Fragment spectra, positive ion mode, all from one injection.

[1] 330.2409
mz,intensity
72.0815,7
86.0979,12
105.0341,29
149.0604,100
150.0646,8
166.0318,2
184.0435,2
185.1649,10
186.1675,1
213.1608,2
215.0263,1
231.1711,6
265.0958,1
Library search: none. Candidate ion formulas, none certain: C16H32N3O4+, score 0.10. Small ions: 86.0979 C5H12N+, 72.0815 C4H10N+. Retention 167 s.

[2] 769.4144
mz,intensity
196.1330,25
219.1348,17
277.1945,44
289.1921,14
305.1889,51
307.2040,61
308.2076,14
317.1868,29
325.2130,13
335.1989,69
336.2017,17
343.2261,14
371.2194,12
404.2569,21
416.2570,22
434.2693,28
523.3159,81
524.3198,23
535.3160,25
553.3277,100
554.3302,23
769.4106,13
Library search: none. No confident formula. Retention 167 s.

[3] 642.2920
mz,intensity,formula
164.1073,11,C10H14NO+
187.0651,9,
188.0708,7,C11H10NO2+
196.1338,26,C11H18NO2+
205.0980,16,C11H13N2O2+
230.1401,19,C11H20NO4+
239.1398,7,C12H19N2O3+
283.1083,8,C16H15N2O3+
318.1847,23,
319.1866,7,
396.1942,100,
397.1982,27,
408.1975,12,C16H30N3O9+
426.2059,36,C16H32N3O10+
427.2098,9,
444.2159,29,
445.2178,11,
462.2286,28,
463.2306,10,
606.2698,26,C29H40N3O11+
607.2754,8,
624.2831,14,C29H42N3O12+
Best ion formula, uncertain: C29H44N3O13+. (p = 0.53). Retention 171 s.

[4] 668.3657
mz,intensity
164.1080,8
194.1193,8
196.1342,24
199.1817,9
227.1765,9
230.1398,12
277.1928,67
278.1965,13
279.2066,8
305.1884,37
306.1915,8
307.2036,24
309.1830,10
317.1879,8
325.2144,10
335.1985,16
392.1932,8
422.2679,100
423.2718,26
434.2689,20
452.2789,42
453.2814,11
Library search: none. Candidate ion formulas, none certain: C34H54NO12+, score 0.67. Assuming C34H54NO12+: fragment formulas: 392.1932 C17H30NO9+, 335.1985 C23H27O2+, 325.2144 C22H29O2+, 317.1879 C23H25O+, 309.1830 C21H25O2+, 307.2036 C22H27O+, 305.1884 C22H25O+, 277.1928 C21H25+, 230.1398 C11H20NO4+, 196.1342 C11H18NO2+, 194.1193 C11H16NO2+, 164.1080 C10H14NO+. Retention 183 s.

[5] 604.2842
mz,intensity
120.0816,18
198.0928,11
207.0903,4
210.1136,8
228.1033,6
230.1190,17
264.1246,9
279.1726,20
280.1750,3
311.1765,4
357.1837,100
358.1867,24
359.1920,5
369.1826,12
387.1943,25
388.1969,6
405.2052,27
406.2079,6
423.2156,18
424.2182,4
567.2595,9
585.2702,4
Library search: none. Candidate ion formulas, none certain: C35H42NO8+, score 0.17. Retention 183 s.

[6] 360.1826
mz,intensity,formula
86.0978,92,
105.0344,75,C7H5O+
128.1071,7,
132.1026,5,
133.0639,7,C9H9O+
149.0615,7,C9H9O2+
155.1185,32,
163.0463,4,
163.0767,74,C10H11O2+
164.0804,5,
166.0883,4,C9H12NO2+
183.1113,8,
184.0991,13,C9H14NO3+
199.0645,8,
199.1834,10,
201.0872,4,
201.1246,100,
202.1016,4,
202.1296,17,
217.0745,45,
235.0862,51,
236.0922,8,
Best ion formula, uncertain: C20H26NO5+. Likely class: Benzene and substituted derivatives. A better scan would help confirm this. (p = 0.75). Retention 184 s.

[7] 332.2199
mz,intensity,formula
86.0973,8,C5H12N+
87.0556,1,
105.0342,26,C7H5O+
128.1084,3,
149.0608,100,C9H9O2+
150.0647,10,
173.1306,14,C8H17N2O2+
174.1301,1,
197.0106,1,
215.0235,2,
267.0608,1,
Likely formula C15H29N3O5 ([M+H]+, ion C15H30N3O5+). A better scan would help confirm this. (p = 0.90). Retention 185 s.
Candidates for C15H29N3O5 [M+H]+, with the chance of each: Ser-Leu-Leu, CC(C)CC(NC(=O)C(CC(C)C)NC(=O)C(N)CO)C(=O)O, p=12% | Ser-Ile-Leu, CCC(C)C(NC(=O)C(N)CO)C(=O)NC(CC(C)C)C(=O)O, p=4% | Ser-Leu-Ile, CCC(C)C(NC(=O)C(CC(C)C)NC(=O)C(N)CO)C(=O)O, p=3% | Ser-Ile-Ile, CCC(C)C(NC(=O)C(NC(=O)C(N)CO)C(C)CC)C(=O)O, p=3% | other, p=78%

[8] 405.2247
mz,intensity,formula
86.0980,13,C5H12N+
88.0393,7,C3H6NO2+
98.0966,9,C6H12N+
105.0364,12,
144.1032,100,C7H14NO2+
145.1062,7,
149.0603,22,C9H9O2+
163.0754,9,C10H11O2+
197.0140,6,
198.0924,16,C13H12NO+
202.0828,6,
215.0245,6,
235.0869,10,
246.1358,72,C11H20NO5+
247.1385,7,
357.1800,9,
Likely formula C18H32N2O8 ([M+H]+, ion C18H33N2O8+). Likely class: Carboxylic acids and derivatives. (p = 0.76). Retention 186 s.

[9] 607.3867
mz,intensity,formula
70.0664,4,C4H8N+
116.0720,4,
169.1349,25,C9H17N2O+
170.1390,3,
171.1502,3,
197.1298,71,C10H17N2O2+
198.1329,7,
213.1247,100,C10H17N2O3+
214.1286,10,
268.2032,2,
296.1988,82,
297.2010,14,
298.2028,3,
312.1931,5,
358.1890,2,
367.2722,13,
368.2747,2,
393.2542,3,
395.2688,32,
396.2709,7,
492.3232,4,
607.3856,6,precursor
Tentatively CC(C)C(NC(=O)C1CCCN1)C(=O)NC(C(=O)NC(C(=O)N1CCCC1C(=O)N1CCCC1C(=O)O)C(C)C)C(C)C or a related isomer (C30H50N6O7, [M+H]+). Likely class: Polypeptides. (p = 0.65). Retention 187 s.
Candidates for C30H50N6O7 [M+H]+, with the chance of each: CC(C)C(NC(=O)C1CCCN1)C(=O)NC(C(=O)NC(C(=O)N1CCCC1C(=O)N1CCCC1C(=O)O)C(C)C)C(C)C, p=65% | CC(C)C(N)C(=O)N1CCCC1C(=O)NC(C(=O)NC(C(=O)N1CCCC1C(=O)N1CCCC1C(=O)O)C(C)C)C(C)C (in silico), p=4% | other, p=31%

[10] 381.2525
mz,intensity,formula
70.0673,5,
86.0974,7,C5H12N+
123.0926,22,C7H11N2+
124.0895,2,
137.0725,9,C7H9N2O+
151.0883,14,C8H11N2O+
152.0854,8,
165.1394,5,C10H17N2+
181.1335,6,
184.0446,2,
193.1343,3,
194.1432,6,
199.1061,2,
208.1807,2,
209.1523,6,
210.1575,2,
236.1771,27,
237.1784,4,
264.1728,100,
265.1755,16,
268.1715,2,
381.2521,19,precursor
Best ion formula, uncertain: C22H34N2NaO2+. This ion alone may not settle the call. (p = 0.61). Retention 190 s.

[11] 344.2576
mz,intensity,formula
70.0661,3,
86.0976,44,C5H12N+
95.0507,3,
105.0348,95,C7H5O+
106.0371,6,
128.1058,4,
149.0624,3,
163.0768,100,C10H11O2+
164.0810,12,
181.0496,4,
198.1171,4,
199.1809,17,C11H23N2O+
200.1868,4,
227.1788,4,
229.1578,4,
231.1785,6,
326.2409,3,
Likely formula C17H33N3O4 ([M+H]+, ion C17H34N3O4+). A better scan would help confirm this. (p = 0.92). Retention 191 s.
Candidates for C17H33N3O4 [M+H]+, with the chance of each: Leu-Leu-Val, CC(C)CC(N)C(=O)NC(CC(C)C)C(=O)NC(C(=O)O)C(C)C, p=5% | Ile-Leu-Val, CCC(C)C(N)C(=O)NC(CC(C)C)C(=O)NC(C(=O)O)C(C)C, p=3% | Leu-Ile-Val, CCC(C)C(NC(=O)C(N)CC(C)C)C(=O)NC(C(=O)O)C(C)C, p=3% | other, p=89%

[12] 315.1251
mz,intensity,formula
105.0346,36,C7H5O+
106.0371,2,
149.0606,100,C9H9O2+
150.0638,12,
158.1191,3,
Likely Diethylene glycol dibenzoate, O=C(OCCOCCOC(=O)c1ccccc1)c1ccccc1 or a close isomer (C18H18O5, [M+H]+). (p = 0.89). Retention 194 s.
Candidates for C18H18O5 [M+H]+, with the chance of each: Diethylene glycol dibenzoate, O=C(OCCOCCOC(=O)c1ccccc1)c1ccccc1, p=48% | other, p=52%

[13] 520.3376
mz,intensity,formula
86.0978,7,
133.0850,6,C6H13O3+
134.0714,31,
141.1035,8,
156.0820,100,C11H10N+
157.0845,9,
168.0842,7,
174.0917,33,C11H12NO+
183.0916,12,
184.0771,7,C12H10NO+
185.1076,5,
201.1041,23,
217.1115,5,
245.1027,6,C11H17O6+
269.1602,9,C11H25O7+
275.0711,7,
293.1624,43,
294.1650,5,
301.1576,6,
342.1848,18,
360.1955,24,
362.1840,17,
Best ion formula, uncertain: C22H50NO12+. A better scan would help confirm this. (p = 0.72). Retention 195 s.

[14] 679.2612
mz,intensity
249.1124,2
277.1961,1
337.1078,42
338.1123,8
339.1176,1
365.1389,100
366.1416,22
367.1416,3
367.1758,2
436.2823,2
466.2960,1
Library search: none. Candidate ion formulas, none certain: C33H43O15+, score 0.42. Retention 197 s.

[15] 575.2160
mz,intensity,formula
116.0710,4,
149.0592,2,
167.0721,2,C9H11O3+
181.0493,10,
183.0987,2,C8H16NaO3+
201.1251,3,C12H18NaO+
231.1022,3,
249.1137,13,C14H17O4+
250.1154,4,
261.1130,4,
263.1320,2,
265.1473,3,
337.1077,21,
365.1393,16,
366.1387,3,
443.1660,3,C22H28NaO8+
495.1654,3,
506.1888,2,
575.2174,100,precursor
Likely Lyoniside, COc1cc(C2c3c(cc(OC)c(O)c3OC)CC(CO)C2COC2OCC(O)C(O)C2O)cc(OC)c1O or a close isomer (C27H36O12, [M+Na]+). A better scan would help confirm this. (p = 0.72). Retention 197 s.
Candidates for C27H36O12 [M+Na]+, with the chance of each: Lyoniside, COc1cc(C2c3c(cc(OC)c(O)c3OC)CC(CO)C2COC2OCC(O)C(O)C2O)cc(OC)c1O, p=21% | COc1cc(C2c3c(cc(OC)c(OC4OCC(O)C(O)C4O)c3OC)CC(CO)C2CO)cc(OC)c1O, p=4% | other, p=75%

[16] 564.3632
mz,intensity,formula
84.0842,7,
89.0597,48,C4H9O2+
116.0698,17,
129.1019,9,
133.0873,100,C6H13O3+
134.0898,8,
177.1125,16,C8H17O4+
182.0800,12,C9H12NO3+
229.1582,11,C16H21O+
249.1163,15,
251.1294,15,C14H19O4+
291.0475,8,
294.1508,13,C19H20NO2+
319.1105,33,
337.1082,18,
338.1751,63,
339.1758,15,
423.2616,11,
433.2491,20,C21H37O9+
451.2574,34,C21H39O10+
547.3298,8,C24H51O13+
549.3417,7,
Best ion formula, uncertain: C24H54NO13+. Likely class: Organooxygen compounds. A better scan would help confirm this. (p = 0.89). Retention 200 s.

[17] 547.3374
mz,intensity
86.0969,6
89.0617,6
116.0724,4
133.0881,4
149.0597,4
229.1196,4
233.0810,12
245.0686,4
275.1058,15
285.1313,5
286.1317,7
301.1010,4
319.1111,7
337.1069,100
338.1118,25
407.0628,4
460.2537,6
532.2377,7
Composition C24H51O13+; not identified further. Some main peaks are unassigned, so the spectrum may be mixed. Retention 200 s.

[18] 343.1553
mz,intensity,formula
86.0960,3,
105.0341,100,C7H5O+
106.0383,8,
107.0866,3,
114.0949,3,
128.1076,18,
149.0603,5,C9H9O2+
160.0786,3,
163.0760,90,C10H11O2+
164.0802,7,
166.0319,3,
170.1221,3,
181.0518,7,C9H9O4+
198.1122,4,
202.1346,4,
225.1315,3,
281.0903,3,
Tentatively Di(propylene glycol) dibenzoate, CC(COCC(C)OC(=O)c1ccccc1)OC(=O)c1ccccc1 (C20H22O5, [M+H]+). Likely class: Benzene and substituted derivatives. (p = 0.59). Retention 203 s.
Candidates for C20H22O5 [M+H]+, with the chance of each: Di(propylene glycol) dibenzoate, CC(COCC(C)OC(=O)c1ccccc1)OC(=O)c1ccccc1, p=59% | 2-(2-benzoyloxypropoxy)propyl benzoate, CC(COC(=O)c1ccccc1)OCC(C)OC(=O)c1ccccc1, p=11% | 3-(3-benzoyloxypropoxy)propyl benzoate, O=C(OCCCOCCCOC(=O)c1ccccc1)c1ccccc1, p=10% | 2-(1-benzoyloxypropan-2-yloxy)propyl benzoate, CC(COC(=O)c1ccccc1)OC(C)COC(=O)c1ccccc1, p=9% | other, p=11%

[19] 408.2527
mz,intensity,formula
86.0975,14,C5H12N+
91.0561,3,
110.0720,5,C5H8N3+
119.0495,5,C8H7O+
128.1098,1,
132.1020,1,
136.0771,100,C8H10NO+
137.0819,5,
147.0452,2,
166.0637,2,
167.0717,3,
201.1075,2,
204.1394,2,
215.1409,3,
245.1911,5,C17H25O+
249.1611,13,C14H21N2O2+
250.1673,2,
253.1683,3,
282.1905,2,
285.0657,1,
313.2299,2,
318.1786,3,
Tentatively Tyr-Leu-Ile, CCC(C)C(NC(=O)C(CC(C)C)NC(=O)C(N)Cc1ccc(O)cc1)C(=O)O or a related isomer (C21H33N3O5, [M+H]+). (p = 0.52). Retention 208 s.
Candidates for C21H33N3O5 [M+H]+, with the chance of each: Tyr-Leu-Leu, CC(C)CC(NC(=O)C(CC(C)C)NC(=O)C(N)Cc1ccc(O)cc1)C(=O)O, p=4% | Tyr-Leu-Ile, CCC(C)C(NC(=O)C(CC(C)C)NC(=O)C(N)Cc1ccc(O)cc1)C(=O)O, p=4% | Neurotensin 11-13, CCC(C)C(NC(=O)C(N)Cc1ccc(O)cc1)C(=O)NC(CC(C)C)C(=O)O, p=3% | Leu-Tyr-Ile, CCC(C)C(NC(=O)C(Cc1ccc(O)cc1)NC(=O)C(N)CC(C)C)C(=O)O, p=3% | other, p=86%

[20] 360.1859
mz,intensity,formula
86.1003,4,
105.0345,51,C7H5O+
106.0379,6,
113.1102,7,
120.0848,5,
121.0649,4,C8H9O+
129.0726,7,
130.0668,6,
132.0823,8,
141.1031,17,
144.0795,7,
149.0614,6,C9H9O2+
156.0816,100,C11H10N+
157.0859,12,
158.0645,4,
163.0762,72,C10H11O2+
164.0811,5,
168.0830,9,C12H10N+
174.0920,23,C11H12NO+
183.0925,15,
184.0779,7,C12H10NO+
201.1042,11,
Best ion formula, uncertain: C13H30NO10+. The call may need more than this one scan. (p = 0.56). Retention 209 s.

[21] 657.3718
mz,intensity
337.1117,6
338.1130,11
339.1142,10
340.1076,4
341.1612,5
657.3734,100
Tentatively HO-PEG14-OH, OCCOCCOCCOCCOCCOCCOCCOCCOCCOCCOCCOCCOCCOCCO (C28H58O15, [M+Na]+). This ion alone may not settle the call. (p = 0.64). Retention 210 s.

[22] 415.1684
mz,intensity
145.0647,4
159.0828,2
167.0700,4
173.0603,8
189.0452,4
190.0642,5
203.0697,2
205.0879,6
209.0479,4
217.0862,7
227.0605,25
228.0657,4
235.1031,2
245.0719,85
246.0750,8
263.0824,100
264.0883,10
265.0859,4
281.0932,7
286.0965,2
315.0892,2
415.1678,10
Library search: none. Candidate ion formulas, none certain: C22H27N2O4S+, score 0.42. Retention 211 s.

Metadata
Source: Homo sapiens
Instrument: maXis
Preparation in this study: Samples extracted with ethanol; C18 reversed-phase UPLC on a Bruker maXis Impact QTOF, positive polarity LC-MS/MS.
Method: C18 RP-UPLC maXis Impact positive mode
Material: feces
Clinical group: healthy late preterm infant
